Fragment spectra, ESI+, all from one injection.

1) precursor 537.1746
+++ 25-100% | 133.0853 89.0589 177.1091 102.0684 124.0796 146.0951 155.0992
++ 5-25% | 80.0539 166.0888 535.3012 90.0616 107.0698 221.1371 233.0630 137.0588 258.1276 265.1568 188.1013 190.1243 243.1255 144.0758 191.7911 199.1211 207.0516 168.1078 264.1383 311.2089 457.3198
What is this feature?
Small ions: 107.0698 C4H11O3+, 89.0589 C4H9O2+. Commonly read as 89.0589 (polyethylene glycol unit), though other structures fit. No confident formula. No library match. tR 4.4 min.

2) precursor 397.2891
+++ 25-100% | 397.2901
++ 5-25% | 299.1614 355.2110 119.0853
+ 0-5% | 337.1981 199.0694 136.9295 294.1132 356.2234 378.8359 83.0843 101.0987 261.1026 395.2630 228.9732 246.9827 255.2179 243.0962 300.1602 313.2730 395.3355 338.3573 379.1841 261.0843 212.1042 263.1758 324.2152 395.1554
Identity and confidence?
Tentative composition C21H42NaO5+. This ion alone may not settle the call. tR 6.0 min.

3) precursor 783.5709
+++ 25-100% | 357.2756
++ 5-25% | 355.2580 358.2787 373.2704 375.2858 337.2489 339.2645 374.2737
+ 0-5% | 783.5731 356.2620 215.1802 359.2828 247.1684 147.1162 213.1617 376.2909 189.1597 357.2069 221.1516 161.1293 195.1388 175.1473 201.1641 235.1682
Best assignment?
Tentatively CC(CCC(=O)O)C1CCC2C3C(O)CC4CC(OC(=O)CCC(C)C5CCC6C7C(O)CC8CC(O)CCC8(C)C7CC(O)C56C)CCC4(C)C3CCC12C or a related isomer (C48H78O8, [M+H]+). tR 5.3 min.
Annotated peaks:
  215.1802 C16H23+
  337.2489 C24H33O+
  339.2645 C24H35O+
  357.2756 C24H37O2+
  373.2704 C24H37O3+
  375.2858 C24H39O3+
  783.5731 C48H79O8+ (precursor)
Candidates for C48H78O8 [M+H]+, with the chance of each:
  CC(CCC(=O)O)C1CCC2C3C(O)CC4CC(OC(=O)CCC(C)C5CCC6C7C(O)CC8CC(O)CCC8(C)C7CC(O)C56C)CCC4(C)C3CCC12C: 0.38
  CC(CCC(=O)OC1CCC2(C)C(C1)CC(O)C1C2CC(O)C2(C)C(C(C)CCC(=O)O)CCC12)C1CCC2C3CCC4CC(O)CCC4(C)C3CC(O)C12C: 0.10
  CC(CCC(=O)OC1CCC2(C)C(C1)CC(O)C1C2CC(O)C2(C)C(C(C)CCC(=O)O)CCC12)C1CCC2C3C(O)CC4CC(O)CCC4(C)C3CCC12C: 0.07
  something else: 0.45

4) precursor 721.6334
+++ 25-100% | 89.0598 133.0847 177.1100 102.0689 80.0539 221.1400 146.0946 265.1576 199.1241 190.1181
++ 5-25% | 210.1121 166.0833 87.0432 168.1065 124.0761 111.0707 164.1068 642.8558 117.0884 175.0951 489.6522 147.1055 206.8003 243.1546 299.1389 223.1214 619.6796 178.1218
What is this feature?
Small ions: 89.0598 C4H9O2+, 87.0432 C4H7O2+. Commonly read as 89.0598 (polyethylene glycol unit), though other structures fit. No confident formula. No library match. tR 4.4 min.

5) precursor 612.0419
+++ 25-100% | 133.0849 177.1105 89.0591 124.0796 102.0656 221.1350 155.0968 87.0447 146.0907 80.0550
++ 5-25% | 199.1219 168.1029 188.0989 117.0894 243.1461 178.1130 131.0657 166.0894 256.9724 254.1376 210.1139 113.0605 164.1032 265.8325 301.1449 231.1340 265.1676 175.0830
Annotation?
Small ions: 146.0907 C5H12N3O2+, 89.0591 C4H9O2+, 87.0447 C4H7O2+. Commonly read as 89.0591 (polyethylene glycol unit), though other structures fit. No confident formula. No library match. tR 4.4 min.

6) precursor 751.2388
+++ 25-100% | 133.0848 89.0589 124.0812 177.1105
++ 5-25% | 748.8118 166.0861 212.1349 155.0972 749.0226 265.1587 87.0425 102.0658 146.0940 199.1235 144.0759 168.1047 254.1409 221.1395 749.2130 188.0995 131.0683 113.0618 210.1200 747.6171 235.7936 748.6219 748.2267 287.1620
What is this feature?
Small ions: 89.0589 C4H9O2+, 87.0425 C4H7O2+. Commonly read as 89.0589 (polyethylene glycol unit), though other structures fit. No confident formula. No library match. tR 4.4 min.

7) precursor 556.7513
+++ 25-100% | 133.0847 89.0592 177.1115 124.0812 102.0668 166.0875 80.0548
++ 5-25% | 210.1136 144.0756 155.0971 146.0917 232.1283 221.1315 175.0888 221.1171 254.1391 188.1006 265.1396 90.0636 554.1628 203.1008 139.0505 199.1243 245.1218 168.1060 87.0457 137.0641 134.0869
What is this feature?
Small ions: 89.0592 C4H9O2+, 87.0457 C4H7O2+. Commonly read as 89.0592 (polyethylene glycol unit), though other structures fit. No confident formula. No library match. tR 4.4 min.

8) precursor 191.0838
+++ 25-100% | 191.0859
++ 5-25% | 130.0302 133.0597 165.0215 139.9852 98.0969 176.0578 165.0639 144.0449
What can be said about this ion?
Tentative composition C15H11+. A better scan would help confirm this. tR 5.7 min.

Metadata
Organism or sample type: Homo sapiens
Acquired on: impact
Preparation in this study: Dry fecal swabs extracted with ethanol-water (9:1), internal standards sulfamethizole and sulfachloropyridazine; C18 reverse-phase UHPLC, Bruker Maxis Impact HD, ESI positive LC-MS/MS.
Material: feces
Clinical group: healthy
Time: day 6
Extract: ethanol-water (9:1)
Method: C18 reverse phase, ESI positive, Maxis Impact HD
Project: Malawi Legume Study
Accession: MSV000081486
